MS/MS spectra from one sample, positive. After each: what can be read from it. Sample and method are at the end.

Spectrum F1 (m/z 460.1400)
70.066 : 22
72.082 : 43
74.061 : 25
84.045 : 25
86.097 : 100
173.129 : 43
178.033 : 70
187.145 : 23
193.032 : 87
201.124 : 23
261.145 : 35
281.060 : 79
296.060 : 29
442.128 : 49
Low-mass fragments fit 173.129 C8H17N2O2+, 86.097 C5H12N+, 84.045 C4H6NO+, 74.061 C3H8NO+, 72.082 C4H10N+. No confident formula. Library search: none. Observed at 346 s.

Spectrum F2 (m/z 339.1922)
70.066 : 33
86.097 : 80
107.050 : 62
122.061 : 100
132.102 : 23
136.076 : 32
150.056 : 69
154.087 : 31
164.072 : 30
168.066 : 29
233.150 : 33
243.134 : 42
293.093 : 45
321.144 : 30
Low-mass fragments fit 168.066 C8H10NO3+, 154.087 C8H12NO2+, 150.056 C8H8NO2+, 136.076 C8H10NO+, 132.102 C6H14NO2+, 122.061 C7H8NO+, 107.050 C7H7O+, 86.097 C5H12N+, 70.066 C4H8N+. Ranked ion formulas (unconfirmed): C17H27N2O5+ (score 0.36, explains 73%). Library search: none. Observed at 346 s.

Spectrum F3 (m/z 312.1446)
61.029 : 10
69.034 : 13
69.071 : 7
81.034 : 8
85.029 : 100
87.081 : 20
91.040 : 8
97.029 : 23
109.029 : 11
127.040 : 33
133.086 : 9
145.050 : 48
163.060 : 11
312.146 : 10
Ion formula probably C15H22NO6+. Observed at 346 s.
Assigned peaks: 312.146 C15H22NO6+ precursor; 163.060 C6H11O5+; 145.050 C6H9O4+; 133.086 C6H13O3+; 127.040 C6H7O3+; 109.029 C6H5O2+; 97.029 C5H5O2+; 91.040 C3H7O3+; 87.081 C5H11O+; 85.029 C4H5O2+; 81.034 C5H5O+; 69.071 C5H9+; 69.034 C4H5O+; 61.029 C2H5O2+

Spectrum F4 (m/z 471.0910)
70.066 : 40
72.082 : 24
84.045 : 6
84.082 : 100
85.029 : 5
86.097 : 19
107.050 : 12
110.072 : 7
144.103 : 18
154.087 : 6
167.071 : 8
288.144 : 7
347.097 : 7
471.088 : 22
Low-mass fragments fit 154.087 C8H12NO2+, 144.103 C7H14NO2+, 110.072 C5H8N3+, 107.050 C7H7O+, 86.097 C5H12N+, 85.029 C4H5O2+, 84.082 C5H10N+, 84.045 C4H6NO+, 72.082 C4H10N+, 70.066 C4H8N+. No confident formula. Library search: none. Observed at 347 s.

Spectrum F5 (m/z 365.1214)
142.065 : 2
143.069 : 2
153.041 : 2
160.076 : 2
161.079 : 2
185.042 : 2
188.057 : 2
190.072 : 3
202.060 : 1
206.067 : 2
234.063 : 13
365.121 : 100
Ion formula probably C16H22NaO8+. This ion alone may not settle the call. Observed at 347 s.

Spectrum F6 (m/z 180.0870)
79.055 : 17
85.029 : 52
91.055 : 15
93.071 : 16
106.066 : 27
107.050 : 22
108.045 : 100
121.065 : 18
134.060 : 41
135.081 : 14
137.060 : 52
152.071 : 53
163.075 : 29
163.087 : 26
Ion formula probably C6H14NO5+. Some main peaks are unassigned, so the spectrum may be mixed. Observed at 347 s.

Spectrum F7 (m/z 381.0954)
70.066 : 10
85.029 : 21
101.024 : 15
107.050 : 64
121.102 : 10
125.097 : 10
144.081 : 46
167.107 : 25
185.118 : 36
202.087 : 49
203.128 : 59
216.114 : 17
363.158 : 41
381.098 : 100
Low-mass fragments fit 144.081 C10H10N+, 125.097 C8H13O+, 121.102 C9H13+, 107.050 C7H7O+, 101.024 C4H5O3+, 85.029 C4H5O2+, 70.066 C4H8N+. No confident formula. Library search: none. Observed at 347 s.

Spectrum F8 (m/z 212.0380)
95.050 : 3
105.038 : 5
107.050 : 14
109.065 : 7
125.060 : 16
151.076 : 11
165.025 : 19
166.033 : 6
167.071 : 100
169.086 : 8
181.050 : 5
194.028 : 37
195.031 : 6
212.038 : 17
Ion formula probably C9H10NO3S+. The call may need more than this one scan. Some main peaks are unassigned, so the spectrum may be mixed. Observed at 347 s.

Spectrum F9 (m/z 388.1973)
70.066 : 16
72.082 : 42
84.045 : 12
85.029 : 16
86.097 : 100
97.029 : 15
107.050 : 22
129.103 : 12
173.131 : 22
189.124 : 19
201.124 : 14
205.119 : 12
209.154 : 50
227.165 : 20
Ion formula probably C18H30NO8+. Observed at 348 s.
Assigned peaks: 227.165 C13H23O3+; 209.154 C13H21O2+; 107.050 C7H7O+; 97.029 C5H5O2+; 85.029 C4H5O2+

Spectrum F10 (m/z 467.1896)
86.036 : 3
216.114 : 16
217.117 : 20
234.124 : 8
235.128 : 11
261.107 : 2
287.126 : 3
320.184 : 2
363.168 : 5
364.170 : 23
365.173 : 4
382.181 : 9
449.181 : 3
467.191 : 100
Losses from the precursor: H2O to 449.181, C6H12O6 to 287.126. No confident formula. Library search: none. Observed at 348 s.

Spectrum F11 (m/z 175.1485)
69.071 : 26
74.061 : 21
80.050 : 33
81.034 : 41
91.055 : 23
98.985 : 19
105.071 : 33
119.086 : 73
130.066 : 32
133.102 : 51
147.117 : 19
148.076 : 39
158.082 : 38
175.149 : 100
Losses from the precursor: C2H4 to 147.117, C3H6 to 133.102, C4H8 to 119.086. Low-mass fragments fit 133.102 C10H13+, 119.086 C9H11+, 105.071 C8H9+, 91.055 C7H7+, 69.071 C5H9+. No confident formula. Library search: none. Observed at 348 s.

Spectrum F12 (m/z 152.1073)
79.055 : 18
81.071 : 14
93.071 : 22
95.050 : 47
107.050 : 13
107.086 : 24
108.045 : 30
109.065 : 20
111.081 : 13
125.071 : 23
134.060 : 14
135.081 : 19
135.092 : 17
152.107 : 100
Ion formula probably C9H14NO+. Observed at 349 s.
Assigned peaks: 152.107 C9H14NO+ precursor; 135.081 C9H11O+ loss of NH3; 111.081 C7H11O+ loss of C2H3N; 109.065 C7H9O+ loss of C2H5N; 108.045 C6H6NO+ loss of C3H8; 107.086 C8H11+ loss of CH3NO; 107.050 C7H7O+ loss of C2H7N; 95.050 C6H7O+ loss of C3H7N; 93.071 C7H9+ loss of C2H5NO; 81.071 C6H9+ loss of C3H5NO; 79.055 C6H7+ loss of C3H7NO

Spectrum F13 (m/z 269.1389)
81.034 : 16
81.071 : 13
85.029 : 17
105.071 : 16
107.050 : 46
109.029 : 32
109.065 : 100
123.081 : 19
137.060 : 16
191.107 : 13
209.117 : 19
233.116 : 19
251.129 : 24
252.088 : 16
Likely formula C14H20O5 ([M+H]+, ion C14H21O5+). Observed at 349 s.
Assigned peaks: 251.129 C14H19O4+ loss of H2O; 191.107 C12H15O2+ loss of C2H6O3; 137.060 C8H9O2+; 123.081 C8H11O+; 109.065 C7H9O+; 109.029 C6H5O2+; 107.050 C7H7O+; 105.071 C8H9+; 85.029 C4H5O2+; 81.071 C6H9+; 81.034 C5H5O+

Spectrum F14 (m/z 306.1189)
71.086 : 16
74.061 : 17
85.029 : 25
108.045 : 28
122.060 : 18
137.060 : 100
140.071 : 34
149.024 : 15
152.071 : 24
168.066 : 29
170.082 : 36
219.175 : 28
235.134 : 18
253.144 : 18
Likely formula C12H19NO8 ([M+H]+, ion C12H20NO8+). Observed at 349 s.
Candidates for C12H19NO8 [M+H]+, with the chance of each: N#CC1(OC2OC(CO)C(O)C(O)C2O)CCC(O)C1O 0.10; something else 0.90
Assigned peaks: 170.082 C8H12NO3+; 168.066 C8H10NO3+; 152.071 C8H10NO2+; 149.024 C8H5O3+; 140.071 C7H10NO2+; 137.060 C8H9O2+; 122.060 C7H8NO+; 108.045 C6H6NO+; 85.029 C4H5O2+; 74.061 C3H8NO+; 71.086 C5H11+

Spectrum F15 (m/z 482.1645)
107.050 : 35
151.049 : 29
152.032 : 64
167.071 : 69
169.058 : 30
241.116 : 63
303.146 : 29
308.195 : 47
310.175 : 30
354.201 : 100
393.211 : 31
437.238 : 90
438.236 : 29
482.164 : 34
Low-mass fragments fit 107.050 C7H7O+. No confident formula. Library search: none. Observed at 349 s.

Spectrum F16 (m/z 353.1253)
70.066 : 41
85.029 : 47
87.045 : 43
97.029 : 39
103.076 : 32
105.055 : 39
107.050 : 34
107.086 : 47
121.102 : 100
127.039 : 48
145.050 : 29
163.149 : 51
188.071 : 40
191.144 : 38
Low-mass fragments fit 163.149 C12H19+, 145.050 C6H9O4+, 127.039 C6H7O3+, 121.102 C9H13+, 107.086 C8H11+, 107.050 C7H7O+, 105.055 C4H9O3+, 103.076 C5H11O2+, 97.029 C5H5O2+, 87.045 C4H7O2+, 85.029 C4H5O2+, 70.066 C4H8N+. No confident formula. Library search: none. Observed at 350 s.

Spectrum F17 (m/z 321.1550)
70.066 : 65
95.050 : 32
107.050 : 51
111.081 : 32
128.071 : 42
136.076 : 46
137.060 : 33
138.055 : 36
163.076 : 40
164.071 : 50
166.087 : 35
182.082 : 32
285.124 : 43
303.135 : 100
Low-mass fragments fit 136.076 C8H10NO+, 128.071 C6H10NO2+, 111.081 C7H11O+, 107.050 C7H7O+, 95.050 C6H7O+, 70.066 C4H8N+. No confident formula. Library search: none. Observed at 350 s.

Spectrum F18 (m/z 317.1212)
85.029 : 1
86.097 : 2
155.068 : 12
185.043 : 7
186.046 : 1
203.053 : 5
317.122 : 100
Losses from the precursor: C6H10O5 to 155.068. Low-mass fragments fit 86.097 C5H12N+, 85.029 C4H5O2+. No confident formula. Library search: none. Observed at 350 s.

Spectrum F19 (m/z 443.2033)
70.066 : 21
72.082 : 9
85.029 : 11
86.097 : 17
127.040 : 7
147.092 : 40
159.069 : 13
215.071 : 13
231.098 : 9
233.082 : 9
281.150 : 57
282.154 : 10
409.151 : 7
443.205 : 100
Ion formula probably C20H31N2O9+. Observed at 350 s.
Assigned peaks: 443.205 C20H31N2O9+ precursor; 281.150 C14H21N2O4+; 233.082 C13H13O4+; 231.098 C9H15N2O5+; 215.071 C13H11O3+; 159.069 C10H9NO+•; 147.092 C9H11N2+; 127.040 C6H7O3+; 86.097 C5H12N+; 85.029 C4H5O2+; 72.082 C4H10N+; 70.066 C4H8N+

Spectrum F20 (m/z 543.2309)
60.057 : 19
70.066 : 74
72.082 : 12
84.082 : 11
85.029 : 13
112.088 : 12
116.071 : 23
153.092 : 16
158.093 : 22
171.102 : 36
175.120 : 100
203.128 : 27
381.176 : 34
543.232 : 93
Low-mass fragments fit 116.071 C5H10NO2+, 112.088 C5H10N3+, 85.029 C4H5O2+, 84.082 C5H10N+, 72.082 C4H10N+, 70.066 C4H8N+. No confident formula. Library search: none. Observed at 351 s.

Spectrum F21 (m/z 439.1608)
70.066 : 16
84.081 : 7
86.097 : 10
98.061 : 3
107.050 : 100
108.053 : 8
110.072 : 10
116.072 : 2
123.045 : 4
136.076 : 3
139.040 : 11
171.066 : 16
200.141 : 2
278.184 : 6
Low-mass fragments fit 171.066 C8H11O4+, 139.040 C7H7O3+, 110.072 C5H8N3+, 107.050 C7H7O+, 86.097 C5H12N+, 84.081 C5H10N+, 70.066 C4H8N+. No confident formula. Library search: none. Observed at 351 s.

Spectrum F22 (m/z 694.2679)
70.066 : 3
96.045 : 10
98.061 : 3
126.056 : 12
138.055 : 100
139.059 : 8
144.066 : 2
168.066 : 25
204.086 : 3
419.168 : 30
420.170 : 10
Low-mass fragments fit 138.055 C7H8NO2+, 126.056 C6H8NO2+, 96.045 C5H6NO+. No confident formula. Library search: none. Observed at 351 s.

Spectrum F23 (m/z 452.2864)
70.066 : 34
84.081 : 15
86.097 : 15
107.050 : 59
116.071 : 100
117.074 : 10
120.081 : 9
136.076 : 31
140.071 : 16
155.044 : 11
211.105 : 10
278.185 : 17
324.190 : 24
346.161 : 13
Low-mass fragments fit 136.076 C8H10NO+, 120.081 C8H10N+, 116.071 C5H10NO2+, 107.050 C7H7O+, 86.097 C5H12N+, 84.081 C5H10N+, 70.066 C4H8N+. No confident formula. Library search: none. Observed at 352 s.

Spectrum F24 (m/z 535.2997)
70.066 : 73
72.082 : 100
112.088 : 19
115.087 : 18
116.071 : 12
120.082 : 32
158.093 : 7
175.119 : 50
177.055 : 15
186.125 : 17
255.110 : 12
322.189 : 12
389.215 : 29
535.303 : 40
Ion formula probably C24H39N8O6+. Observed at 352 s.
Assigned peaks: 535.303 C24H39N8O6+ precursor; 322.189 C15H24N5O3+; 255.110 C10H15N4O4+; 186.125 C8H16N3O2+; 177.055 C10H9O3+; 175.119 C6H15N4O2+; 158.093 C6H12N3O2+; 120.082 C8H10N+; 116.071 C5H10NO2+; 115.087 C5H11N2O+; 112.088 C5H10N3+; 72.082 C4H10N+; 70.066 C4H8N+

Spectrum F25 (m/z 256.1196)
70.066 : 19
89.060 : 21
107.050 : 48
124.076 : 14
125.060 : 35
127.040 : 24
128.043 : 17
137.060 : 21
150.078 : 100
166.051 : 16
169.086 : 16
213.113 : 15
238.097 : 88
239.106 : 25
Low-mass fragments fit 166.051 C8H8NO3+, 150.078 C6H8N5+, 127.040 C6H7O3+, 125.060 C7H9O2+, 124.076 C7H10NO+, 107.050 C7H7O+, 89.060 C4H9O2+, 70.066 C4H8N+. No confident formula. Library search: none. Observed at 352 s.

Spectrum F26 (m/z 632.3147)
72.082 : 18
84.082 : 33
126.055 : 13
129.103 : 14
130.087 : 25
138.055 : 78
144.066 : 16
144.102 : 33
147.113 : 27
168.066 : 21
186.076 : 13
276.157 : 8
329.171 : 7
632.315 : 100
Likely formula C27H45N5O12 ([M+H]+, ion C27H46N5O12+). Likely class: Carboxylic acids and derivatives. Observed at 353 s.
Assigned peaks: 632.315 C27H46N5O12+ precursor; 276.157 C11H22N3O5+; 186.076 C8H12NO4+; 168.066 C8H10NO3+; 147.113 C6H15N2O2+; 144.102 C7H14NO2+; 144.066 C6H10NO3+; 138.055 C7H8NO2+; 130.087 C6H12NO2+; 129.103 C6H13N2O+; 126.055 C6H8NO2+; 84.082 C5H10N+; 72.082 C4H10N+

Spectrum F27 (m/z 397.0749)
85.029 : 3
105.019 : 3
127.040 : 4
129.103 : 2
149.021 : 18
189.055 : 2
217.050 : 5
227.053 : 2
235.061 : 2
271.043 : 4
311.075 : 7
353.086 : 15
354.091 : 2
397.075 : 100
Losses from the precursor: CO2 to 353.086, C3H2O3 to 311.075. Low-mass fragments fit 129.103 C6H13N2O+, 127.040 C6H7O3+, 105.019 C3H5O4+, 85.029 C4H5O2+. No confident formula. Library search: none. Observed at 353 s.

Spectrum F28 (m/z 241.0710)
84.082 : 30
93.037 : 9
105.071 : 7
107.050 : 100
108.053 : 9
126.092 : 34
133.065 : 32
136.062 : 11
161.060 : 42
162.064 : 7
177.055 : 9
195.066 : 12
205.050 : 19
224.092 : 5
Losses from the precursor: 2 H2O to 205.050, CH2O2 to 195.066. Low-mass fragments fit 136.062 C5H6N5+, 107.050 C7H7O+, 105.071 C8H9+. No confident formula. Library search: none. Observed at 353 s.

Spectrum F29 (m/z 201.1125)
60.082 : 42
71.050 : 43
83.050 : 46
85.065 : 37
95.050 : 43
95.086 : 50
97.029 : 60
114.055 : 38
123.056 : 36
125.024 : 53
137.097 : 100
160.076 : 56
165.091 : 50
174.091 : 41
Losses from the precursor: 2 H2O to 165.091, CH2O2 + H2O to 137.097. Low-mass fragments fit 137.097 C9H13O+, 97.029 C5H5O2+, 95.086 C7H11+, 95.050 C6H7O+, 85.065 C5H9O+, 83.050 C5H7O+, 71.050 C4H7O+. No confident formula. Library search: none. Observed at 354 s.

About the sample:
Sample origin: Cyrtopodium glutiniferum
Mass spectrometer: Q Exactive Plus
Study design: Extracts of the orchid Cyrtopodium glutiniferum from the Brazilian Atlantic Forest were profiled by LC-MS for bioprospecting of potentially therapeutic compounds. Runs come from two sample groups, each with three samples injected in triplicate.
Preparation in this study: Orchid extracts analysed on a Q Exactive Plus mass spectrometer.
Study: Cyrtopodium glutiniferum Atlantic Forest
